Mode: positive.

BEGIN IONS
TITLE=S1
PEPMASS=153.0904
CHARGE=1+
43.0177 340 C2H3O+
83.0488 204 C5H7O+ (C4H6O lost)
93.0695 355 C7H9+ (C2H4O2 lost)
95.0488 329 C6H7O+ (C3H6O lost)
95.0851 213 C7H11+ (C2H2O2 lost)
97.0644 269 C6H9O+ (C3H4O lost)
107.0851 373 C8H11+ (CH2O2 lost)
109.0644 211 C7H9O+ (C2H4O lost)
109.1007 336 C8H13+ (CO2 lost)
111.0800 205 C7H11O+ (C2H2O lost)
125.0592 237 C7H9O2+ (C2H4 lost)
135.0800 175 C9H11O+ (H2O lost)
135.1163 383
153.0905 999 precursor
END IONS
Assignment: Ion formula C9H13O2+; adduct and structure open. Estimated probability 1.00. tR 2.0 min.

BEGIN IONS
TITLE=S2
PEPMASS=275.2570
57.0697 999 C4H9+
59.0489 208 C3H7O+
71.0853 600 C5H11+
73.0281 618 C3H5O2+
85.1010 392 C6H13+
87.0436 249 C4H7O2+
89.0593 491
95.0851 148 C7H11+
101.0594 181 C5H9O2+
107.0699 323 C4H11O3+
109.1009 148 C8H13+
133.0754 136
169.0310 126
257.2263 153
END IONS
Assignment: Best ion formula, uncertain: C16H35O3+. The call may need more than this one scan. Estimated probability 0.76. tR 2.0 min.
Ranked candidates for C16H34O3 [M+H]+: 2-(2-dodecoxyethoxy)ethanol, CCCCCCCCCCCCOCCOCCO (0.43) | none of these (0.57)

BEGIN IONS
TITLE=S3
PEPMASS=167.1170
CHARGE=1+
43.0177 703 C2H3O+
55.0540 686 C4H7+
69.0696 970 C5H9+ (C4H6N2O lost)
73.0645 342 C4H9O+ (C5H6N2 lost)
81.0696 341 C6H9+ (C3H6N2O lost)
83.0852 466 C6H11+ (C3H4N2O lost)
93.0695 356 C7H9+ (C2H6N2O lost)
107.0851 999 C8H11+ (CH4N2O lost)
109.0643 536 C7H9O+ (C2H6N2 lost)
121.1007 852
125.0957 354 C8H13O+ (CH2N2 lost)
149.0443 579
149.0956 651
149.1320 309
END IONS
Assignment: C9H15N2O+; most likely C9H14N2O as [M+H]+. No structure assigned. Estimated probability 0.78. tR 2.0 min.

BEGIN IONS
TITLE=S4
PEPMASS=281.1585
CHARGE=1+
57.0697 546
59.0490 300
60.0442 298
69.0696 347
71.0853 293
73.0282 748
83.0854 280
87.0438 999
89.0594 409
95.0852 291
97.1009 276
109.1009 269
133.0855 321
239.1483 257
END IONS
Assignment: Mass differences fit C2H2O to 239.1483. By mass alone: 133.0855 C6H13O3+, 109.1009 C8H13+, 97.1009 C7H13+, 95.0852 C7H11+, 89.0594 C4H9O2+, 87.0438 C4H7O2+, 83.0854 C6H11+, 73.0282 C3H5O2+, 71.0853 C5H11+, 69.0696 C5H9+, 60.0442 C2H6NO+, 59.0490 C3H7O+, 57.0697 C4H9+. Often a marker: 133.0855 (polyethylene glycol unit), 89.0594 (polyethylene glycol unit); isomers are possible. tR 2.4 min.

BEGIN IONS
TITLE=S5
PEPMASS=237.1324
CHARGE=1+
57.0697 390 C4H9+
59.0489 194 C3H7O+
73.0281 455 C3H5O2+
87.0437 152 C4H7O2+
89.0594 999 C4H9O2+
95.0851 161 C7H11+
107.0851 124 C8H11+
109.1008 162 C8H13+
121.1007 114 C9H13+
133.0855 439 C6H13O3+
165.0903 109 C10H13O2+ (H8O4 lost)
193.1580 141
195.1221 334 C8H19O5+ (C2H2O lost)
221.1529 203
END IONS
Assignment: C10H21O6+; most likely C10H20O6 as [M+H]+. No structure assigned. Estimated probability 0.87. tR 2.3 min.

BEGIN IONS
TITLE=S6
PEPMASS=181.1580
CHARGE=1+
43.0177 311 C2H3O+
57.0697 322 C4H9+
93.0695 325 C7H9+ (C5H12O lost)
95.0488 455 C6H7O+ (C6H14 lost)
95.0852 276 C7H11+ (C5H10O lost)
107.0851 396 C8H11+ (C4H10O lost)
121.1008 999 C9H13+ (C3H8O lost)
123.0800 458 C8H11O+ (C4H10 lost)
135.0800 252
135.1164 462 C10H15+ (C2H6O lost)
163.0749 274
163.1112 613
163.1476 287 C12H19+ (H2O lost)
181.1581 832 precursor
END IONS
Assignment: C12H21O+; most likely C12H20O as [M+H]+. No structure assigned. Estimated probability 0.78. tR 2.3 min.

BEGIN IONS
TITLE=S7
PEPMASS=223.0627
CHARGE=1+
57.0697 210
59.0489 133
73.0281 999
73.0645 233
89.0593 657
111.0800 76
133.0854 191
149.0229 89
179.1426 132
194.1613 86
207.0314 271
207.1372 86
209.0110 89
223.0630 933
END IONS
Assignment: By mass alone: 133.0854 C6H13O3+, 111.0800 C7H11O+, 89.0593 C4H9O2+, 73.0645 C4H9O+, 73.0281 C3H5O2+, 59.0489 C3H7O+, 57.0697 C4H9+. Often a marker: 133.0854 (polyethylene glycol unit), 89.0593 (polyethylene glycol unit); isomers are possible. tR 2.2 min.

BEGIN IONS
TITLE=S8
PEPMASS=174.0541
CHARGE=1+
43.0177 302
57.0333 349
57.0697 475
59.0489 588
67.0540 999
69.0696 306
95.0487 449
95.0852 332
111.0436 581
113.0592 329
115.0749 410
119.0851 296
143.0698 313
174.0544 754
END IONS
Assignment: Best ion formula, uncertain: C10H8NO2+. tR 2.2 min.

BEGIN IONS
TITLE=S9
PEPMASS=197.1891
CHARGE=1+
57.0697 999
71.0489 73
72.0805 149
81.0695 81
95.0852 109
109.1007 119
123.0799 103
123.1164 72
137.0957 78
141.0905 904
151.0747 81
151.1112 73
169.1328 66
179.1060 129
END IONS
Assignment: Ion formula C13H25O+; adduct and structure open. tR 2.1 min.

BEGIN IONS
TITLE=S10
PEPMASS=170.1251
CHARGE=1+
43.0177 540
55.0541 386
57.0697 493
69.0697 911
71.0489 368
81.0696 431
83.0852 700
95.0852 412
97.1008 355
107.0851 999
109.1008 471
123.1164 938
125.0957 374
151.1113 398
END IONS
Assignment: C10H17O2+; most likely C10H16O2 as [M+H]+. No structure assigned. The selected precursor is its M+1 isotope peak. Estimated probability 0.88. tR 2.4 min.

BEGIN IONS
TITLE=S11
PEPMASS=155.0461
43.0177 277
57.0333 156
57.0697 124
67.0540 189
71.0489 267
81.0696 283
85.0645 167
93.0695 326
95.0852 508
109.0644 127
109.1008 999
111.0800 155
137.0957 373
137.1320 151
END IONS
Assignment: Mass differences fit H3PO4 to 57.0697. By mass alone: 71.0489 C4H7O+, 67.0540 C5H7+, 57.0697 C4H9+, 57.0333 C3H5O+, 43.0177 C2H3O+. tR 2.3 min.

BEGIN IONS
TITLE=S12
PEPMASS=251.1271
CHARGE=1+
57.0333 76 C3H5O+
59.0489 999 C3H7O+
71.0489 50 C4H7O+
73.0281 289 C3H5O2+
89.0593 52
101.0593 105 C5H9O2+
107.0851 45 C8H11+
117.0905 118 C6H13O2+
123.0799 72 C8H11O+
147.1163 46 C11H15+
191.1424 58
205.1579 56
215.1423 62
233.1528 155
END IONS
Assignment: Best ion formula, uncertain: C14H19O4+. Estimated probability 0.82. tR 2.1 min.

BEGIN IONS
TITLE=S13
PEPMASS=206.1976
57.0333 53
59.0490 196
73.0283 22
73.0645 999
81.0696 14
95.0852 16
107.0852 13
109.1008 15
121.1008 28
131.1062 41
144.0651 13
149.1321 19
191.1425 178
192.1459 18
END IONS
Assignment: No confident match or formula. tR 2.4 min.

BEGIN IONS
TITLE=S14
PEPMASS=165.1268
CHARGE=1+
43.0177 164 C2H3O+
45.0334 157 C2H5O+
95.0852 172 C7H11+ (C4H6O lost)
105.0695 999 C8H9+ (C3H8O lost)
106.0728 161
109.1008 313 C8H13+ (C3H4O lost)
119.0851 145 C9H11+ (C2H6O lost)
122.0960 666
123.0800 160 C8H11O+ (C3H6 lost)
123.0993 123
137.0593 185
137.0957 283 C9H13O+ (C2H4 lost)
147.0800 170
165.1268 332 precursor
END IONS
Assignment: C11H17O+; most likely C11H16O as [M+H]+. No structure assigned. Estimated probability 0.89. tR 2.4 min.

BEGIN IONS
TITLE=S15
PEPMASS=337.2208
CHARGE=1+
57.0333 26
57.0697 11
59.0490 384 C3H7O+
73.0282 29
87.0437 999 C4H7O2+
88.0471 29
101.0593 107 C5H9O2+
117.0906 52 C6H13O2+
END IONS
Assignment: C16H33O7+; most likely C16H32O7 as [M+H]+. No structure assigned. Estimated probability 0.88. tR 2.3 min.

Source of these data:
Source: Archangium primigenium
Acquired on: Orbitrap Fusion
Method: Orbitrap Fusion
Project: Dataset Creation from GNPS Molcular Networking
